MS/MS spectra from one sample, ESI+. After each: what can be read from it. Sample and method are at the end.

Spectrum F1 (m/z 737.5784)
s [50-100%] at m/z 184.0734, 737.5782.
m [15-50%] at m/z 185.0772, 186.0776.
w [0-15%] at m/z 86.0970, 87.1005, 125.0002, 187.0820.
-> Fragments with one fitting formula: 86.0970 C5H12N+. Candidate ion formulas, none certain: C39H82N2O8P+ 0.20. RT 1171 s.

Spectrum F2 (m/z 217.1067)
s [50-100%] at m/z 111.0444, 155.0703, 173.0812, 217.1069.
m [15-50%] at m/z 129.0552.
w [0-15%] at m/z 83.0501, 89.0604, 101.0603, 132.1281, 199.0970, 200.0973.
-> Tentatively Lactone G (AA-DEG), O=C1CCCCC(=O)OCCOCCO1 (C10H16O5, [M+H]+). RT 1202 s.
Peak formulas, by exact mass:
  217.1069 = precursor
  199.0970 = C10H15O4+
  173.0812 = C8H13O4+
  155.0703 = C8H11O3+
  129.0552 = C6H9O3+
  111.0444 = C6H7O2+
  101.0603 = C5H9O2+
  89.0604 = C4H9O2+
  83.0501 = C5H7O+
Candidates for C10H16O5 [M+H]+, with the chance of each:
  Lactone G (AA-DEG), O=C1CCCCC(=O)OCCOCCO1 (62%)
  not listed (38%)

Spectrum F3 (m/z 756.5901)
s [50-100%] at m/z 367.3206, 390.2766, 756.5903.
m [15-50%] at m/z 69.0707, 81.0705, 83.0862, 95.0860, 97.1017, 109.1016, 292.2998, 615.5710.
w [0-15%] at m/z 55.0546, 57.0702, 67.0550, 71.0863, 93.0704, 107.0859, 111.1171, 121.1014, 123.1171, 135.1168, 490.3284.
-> Ion formula C43H83NO7P+; adduct and structure open. Class: Glycerophospholipids. RT 1178 s.
Peak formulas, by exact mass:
  756.5903 = precursor
  615.5710 = C41H75O3+
  390.2766 = C24H38O4+•
  292.2998 = C20H38N+
  135.1168 = C10H15+
  123.1171 = C9H15+
  121.1014 = C9H13+
  111.1171 = C8H15+
  109.1016 = C8H13+
  107.0859 = C8H11+
  97.1017 = C7H13+
  95.0860 = C7H11+
  93.0704 = C7H9+
  83.0862 = C6H11+
  81.0705 = C6H9+
  71.0863 = C5H11+
  69.0707 = C5H9+
  67.0550 = C5H7+
  57.0702 = C4H9+
  55.0546 = C4H7+

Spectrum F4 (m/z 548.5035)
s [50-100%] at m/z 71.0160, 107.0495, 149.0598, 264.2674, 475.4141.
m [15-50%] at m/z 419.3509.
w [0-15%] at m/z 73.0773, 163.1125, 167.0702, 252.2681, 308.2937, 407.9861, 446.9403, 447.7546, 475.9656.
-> Ion formula C35H66NO3+; adduct and structure open. A better scan would help confirm this. RT 1190 s.

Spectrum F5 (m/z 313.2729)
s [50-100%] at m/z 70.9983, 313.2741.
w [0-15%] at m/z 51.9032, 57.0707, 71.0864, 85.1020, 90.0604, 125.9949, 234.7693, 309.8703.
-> Best ion formula, uncertain: C19H37O3+. Possibly formed in the source. RT 1162 s.

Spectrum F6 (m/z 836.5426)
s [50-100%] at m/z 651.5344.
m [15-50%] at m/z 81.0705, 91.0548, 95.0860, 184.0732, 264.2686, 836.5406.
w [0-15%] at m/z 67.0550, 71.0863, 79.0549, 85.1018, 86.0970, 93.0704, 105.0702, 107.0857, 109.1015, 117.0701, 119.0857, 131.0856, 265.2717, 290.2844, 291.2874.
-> Ion formula C46H79NO10P+; adduct and structure open. Class: Glycerophospholipids. RT 1188 s.
Peak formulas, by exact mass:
  836.5406 = precursor
  290.2844 = C20H36N+
  264.2686 = C18H34N+
  131.0856 = C10H11+
  119.0857 = C9H11+
  117.0701 = C9H9+
  109.1015 = C8H13+
  107.0857 = C8H11+
  105.0702 = C8H9+
  95.0860 = C7H11+
  93.0704 = C7H9+
  91.0548 = C7H7+
  86.0970 = C5H12N+
  85.1018 = C6H13+
  81.0705 = C6H9+
  79.0549 = C6H7+
  71.0863 = C5H11+
  67.0550 = C5H7+

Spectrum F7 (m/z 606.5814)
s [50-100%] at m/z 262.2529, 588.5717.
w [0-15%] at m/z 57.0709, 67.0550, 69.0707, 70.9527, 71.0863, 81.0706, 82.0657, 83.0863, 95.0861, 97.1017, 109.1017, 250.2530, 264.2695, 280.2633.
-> Tentatively the lipid Cer 39:2;O2 (C39H75NO3, [M+H]+). RT 1182 s.
Peak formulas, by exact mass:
  588.5717 = C39H74NO2+
  264.2695 = C18H34N+
  262.2529 = C18H32N+
  250.2530 = C17H32N+
  109.1017 = C8H13+
  97.1017 = C7H13+
  95.0861 = C7H11+
  83.0863 = C6H11+
  82.0657 = C5H8N+
  81.0706 = C6H9+
  71.0863 = C5H11+
  69.0707 = C5H9+
  67.0550 = C5H7+
  57.0709 = C4H9+

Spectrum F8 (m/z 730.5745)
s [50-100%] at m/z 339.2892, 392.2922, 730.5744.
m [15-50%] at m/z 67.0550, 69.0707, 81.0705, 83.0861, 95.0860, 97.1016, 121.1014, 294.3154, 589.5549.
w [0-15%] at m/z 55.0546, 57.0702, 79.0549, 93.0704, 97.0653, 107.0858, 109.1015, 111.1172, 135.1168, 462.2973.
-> Ion formula C41H81NO7P+; adduct and structure open. Class: Glycerophospholipids. RT 1179 s.
Peak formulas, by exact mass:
  730.5744 = precursor
  392.2922 = C24H40O4+•
  135.1168 = C10H15+
  121.1014 = C9H13+
  111.1172 = C8H15+
  109.1015 = C8H13+
  107.0858 = C8H11+
  97.1016 = C7H13+
  97.0653 = C6H9O+
  95.0860 = C7H11+
  93.0704 = C7H9+
  83.0861 = C6H11+
  81.0705 = C6H9+
  79.0549 = C6H7+
  69.0707 = C5H9+
  67.0550 = C5H7+
  57.0702 = C4H9+
  55.0546 = C4H7+

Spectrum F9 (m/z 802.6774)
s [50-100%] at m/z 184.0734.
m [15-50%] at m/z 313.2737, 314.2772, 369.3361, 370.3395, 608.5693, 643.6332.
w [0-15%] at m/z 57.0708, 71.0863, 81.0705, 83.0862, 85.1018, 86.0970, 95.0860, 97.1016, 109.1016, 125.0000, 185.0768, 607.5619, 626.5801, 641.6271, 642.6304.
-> Fragments with one fitting formula: 109.1016 C8H13+, 95.0860 C7H11+, 86.0970 C5H12N+, 85.1018 C6H13+, 81.0705 C6H9+, 71.0863 C5H11+, 57.0708 C4H9+. RT 1202 s.

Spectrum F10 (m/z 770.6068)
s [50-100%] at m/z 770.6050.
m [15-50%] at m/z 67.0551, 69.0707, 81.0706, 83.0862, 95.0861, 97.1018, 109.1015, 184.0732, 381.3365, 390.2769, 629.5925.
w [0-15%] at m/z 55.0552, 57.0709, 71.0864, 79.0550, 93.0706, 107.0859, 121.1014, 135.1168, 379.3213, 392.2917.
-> Best ion formula, uncertain: C42H86NNaO7P+. Another ion of the same compound would help confirm this. RT 1202 s.
Peak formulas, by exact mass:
  770.6050 = precursor
  135.1168 = C10H15+
  121.1014 = C9H13+
  109.1015 = C8H13+
  107.0859 = C8H11+
  97.1018 = C7H13+
  95.0861 = C7H11+
  93.0706 = C7H9+
  83.0862 = C6H11+
  81.0706 = C6H9+
  79.0550 = C6H7+
  71.0864 = C5H11+
  69.0707 = C5H9+
  67.0551 = C5H7+
  57.0709 = C4H9+
  55.0552 = C4H7+

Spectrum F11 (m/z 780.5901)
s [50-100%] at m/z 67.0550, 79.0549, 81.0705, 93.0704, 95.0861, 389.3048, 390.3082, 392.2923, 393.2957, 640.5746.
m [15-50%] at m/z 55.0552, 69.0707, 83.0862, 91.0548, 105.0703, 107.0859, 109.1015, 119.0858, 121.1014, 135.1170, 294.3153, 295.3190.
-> Ion formula C45H83NO7P+; adduct and structure open. Class: Glycerophospholipids. RT 1168 s.
Peak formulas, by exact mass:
  392.2923 = C24H40O4+•
  135.1170 = C10H15+
  121.1014 = C9H13+
  119.0858 = C9H11+
  109.1015 = C8H13+
  107.0859 = C8H11+
  105.0703 = C8H9+
  95.0861 = C7H11+
  93.0704 = C7H9+
  91.0548 = C7H7+
  83.0862 = C6H11+
  81.0705 = C6H9+
  79.0549 = C6H7+
  69.0707 = C5H9+
  67.0550 = C5H7+
  55.0552 = C4H7+

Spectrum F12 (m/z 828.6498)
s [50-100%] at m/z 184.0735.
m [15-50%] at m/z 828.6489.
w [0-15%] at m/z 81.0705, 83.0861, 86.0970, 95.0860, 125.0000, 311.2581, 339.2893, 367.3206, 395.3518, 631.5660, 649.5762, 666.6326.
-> Ion formula C47H91NO8P+; adduct and structure open. Class: Glycerophospholipids. A better scan would help confirm this. RT 1168 s.
Peak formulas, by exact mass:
  828.6489 = precursor
  631.5660 = C41H75O4+
  339.2893 = C21H39O3+
  311.2581 = C19H35O3+
  125.0000 = C2H6O4P+
  95.0860 = C7H11+
  86.0970 = C5H12N+
  83.0861 = C6H11+
  81.0705 = C6H9+

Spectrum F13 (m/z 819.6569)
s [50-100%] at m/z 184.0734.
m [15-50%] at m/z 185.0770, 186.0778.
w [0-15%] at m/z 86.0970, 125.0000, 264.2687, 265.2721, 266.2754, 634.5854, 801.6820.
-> Best ion formula, uncertain: C45H92N2O8P+. RT 1202 s.
Peak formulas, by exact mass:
  264.2687 = C18H34N+
  125.0000 = C2H6O4P+
  86.0970 = C5H12N+

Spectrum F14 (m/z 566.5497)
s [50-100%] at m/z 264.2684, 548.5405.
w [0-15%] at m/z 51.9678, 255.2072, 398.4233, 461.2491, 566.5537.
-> Best ion formula, uncertain: C36H72NO3+. RT 1190 s.

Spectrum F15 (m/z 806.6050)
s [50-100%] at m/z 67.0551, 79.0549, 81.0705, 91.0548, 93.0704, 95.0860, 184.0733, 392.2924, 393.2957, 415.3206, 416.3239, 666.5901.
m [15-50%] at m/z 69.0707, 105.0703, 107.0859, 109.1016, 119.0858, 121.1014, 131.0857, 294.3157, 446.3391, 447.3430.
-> Best ion formula, uncertain: C47H85NO7P+. Class: Glycerophospholipids. RT 1180 s.
Peak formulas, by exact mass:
  446.3391 = C28H46O4+•
  392.2924 = C20H43NO4P+
  294.3157 = C20H40N+
  131.0857 = C10H11+
  121.1014 = C9H13+
  119.0858 = C9H11+
  109.1016 = C8H13+
  107.0859 = C8H11+
  105.0703 = C8H9+
  95.0860 = C7H11+
  93.0704 = C7H9+
  91.0548 = C7H7+
  81.0705 = C6H9+
  79.0549 = C6H7+
  69.0707 = C5H9+
  67.0551 = C5H7+

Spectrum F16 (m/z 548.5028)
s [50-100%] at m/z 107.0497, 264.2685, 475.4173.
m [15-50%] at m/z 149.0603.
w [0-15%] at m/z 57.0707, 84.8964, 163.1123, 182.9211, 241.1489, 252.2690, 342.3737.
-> [M+NH4]+ of C35H62O3; probably Irganox 1076, CCCCCCCCCCCCCCCCCCOC(=O)CCc1cc(C(C)(C)C)c(O)c(C(C)(C)C)c1 or a near isomer. Class: Fatty Acyls. RT 1202 s.
Peak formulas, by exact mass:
  475.4173 = C31H55O3+
  342.3737 = C22H48NO+
  252.2690 = C17H34N+
  163.1123 = C11H15O+
  149.0603 = C9H9O2+
  107.0497 = C7H7O+
  57.0707 = C4H9+
Candidates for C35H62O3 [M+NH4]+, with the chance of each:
  Irganox 1076, CCCCCCCCCCCCCCCCCCOC(=O)CCc1cc(C(C)(C)C)c(O)c(C(C)(C)C)c1 (21%)
  octadecyl 3-(2,3-ditert-butyl-4-hydroxyphenyl)propanoate, CCCCCCCCCCCCCCCCCCOC(=O)CCc1ccc(O)c(C(C)(C)C)c1C(C)(C)C (4%)
  not listed (75%)

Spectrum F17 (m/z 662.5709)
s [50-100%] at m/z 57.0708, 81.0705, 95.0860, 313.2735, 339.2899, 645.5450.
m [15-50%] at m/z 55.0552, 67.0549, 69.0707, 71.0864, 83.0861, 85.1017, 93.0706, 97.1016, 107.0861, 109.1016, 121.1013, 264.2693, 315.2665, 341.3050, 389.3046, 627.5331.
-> Best ion formula, uncertain: C41H76NO5+. RT 1170 s.
Peak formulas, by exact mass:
  341.3050 = C21H41O3+
  339.2899 = C21H39O3+
  264.2693 = C18H34N+
  121.1013 = C9H13+
  109.1016 = C8H13+
  107.0861 = C8H11+
  97.1016 = C7H13+
  95.0860 = C7H11+
  93.0706 = C7H9+
  85.1017 = C6H13+
  83.0861 = C6H11+
  81.0705 = C6H9+
  71.0864 = C5H11+
  69.0707 = C5H9+
  67.0549 = C5H7+
  57.0708 = C4H9+
  55.0552 = C4H7+

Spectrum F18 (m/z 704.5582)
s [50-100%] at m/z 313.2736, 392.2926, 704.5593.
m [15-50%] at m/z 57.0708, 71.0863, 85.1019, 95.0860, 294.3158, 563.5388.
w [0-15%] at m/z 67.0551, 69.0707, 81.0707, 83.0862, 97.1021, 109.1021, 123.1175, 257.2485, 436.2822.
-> Ion formula C39H79NO7P+; adduct and structure open. Class: Glycerophospholipids. RT 1170 s.
Peak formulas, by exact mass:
  704.5593 = precursor
  436.2822 = C21H43NO6P+
  392.2926 = C20H43NO4P+
  294.3158 = C20H40N+
  257.2485 = C16H33O2+
  123.1175 = C9H15+
  109.1021 = C8H13+
  97.1021 = C7H13+
  95.0860 = C7H11+
  85.1019 = C6H13+
  83.0862 = C6H11+
  81.0707 = C6H9+
  71.0863 = C5H11+
  69.0707 = C5H9+
  67.0551 = C5H7+
  57.0708 = C4H9+

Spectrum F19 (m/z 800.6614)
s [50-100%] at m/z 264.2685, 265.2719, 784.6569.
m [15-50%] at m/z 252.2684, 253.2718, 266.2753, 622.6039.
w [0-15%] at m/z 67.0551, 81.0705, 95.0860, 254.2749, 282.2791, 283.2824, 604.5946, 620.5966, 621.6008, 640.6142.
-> Ion formula C46H90NO9+; adduct and structure open. Much of the strong signal is not assigned to this ion. RT 1188 s.

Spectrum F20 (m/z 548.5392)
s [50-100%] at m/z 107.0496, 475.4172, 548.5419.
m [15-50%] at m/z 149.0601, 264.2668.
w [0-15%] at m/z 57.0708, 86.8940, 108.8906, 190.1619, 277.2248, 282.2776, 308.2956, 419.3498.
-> Ion C36H70NO2+, likely [M+H-H2O]+ of C36H71NO3; structure open. RT 1207 s.

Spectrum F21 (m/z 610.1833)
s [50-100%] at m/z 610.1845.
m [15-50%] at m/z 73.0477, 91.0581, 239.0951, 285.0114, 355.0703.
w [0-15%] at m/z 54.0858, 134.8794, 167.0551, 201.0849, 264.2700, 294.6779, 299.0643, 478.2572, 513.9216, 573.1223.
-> Reads as siloxane background ion. RT 1171 s.

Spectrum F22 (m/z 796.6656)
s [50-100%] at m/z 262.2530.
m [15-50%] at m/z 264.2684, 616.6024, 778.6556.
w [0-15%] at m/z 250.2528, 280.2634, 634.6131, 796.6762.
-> Tentatively the lipid HexCer 41:2;O2 (C47H89NO8, [M+H]+). RT 1181 s.
Peak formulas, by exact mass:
  796.6762 = precursor
  778.6556 = C47H88NO7+
  262.2530 = C18H32N+

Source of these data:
Species: Mus musculus
Mass spectrometer: Q Exactive
Study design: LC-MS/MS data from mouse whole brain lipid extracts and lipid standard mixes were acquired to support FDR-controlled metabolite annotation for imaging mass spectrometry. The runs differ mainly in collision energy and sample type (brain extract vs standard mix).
Extract: chloroform lipid extract, 3x diluted
Material: whole brain
Method: reverse phase LC, Q Exactive, positive mode
Genotype: wild type
Project: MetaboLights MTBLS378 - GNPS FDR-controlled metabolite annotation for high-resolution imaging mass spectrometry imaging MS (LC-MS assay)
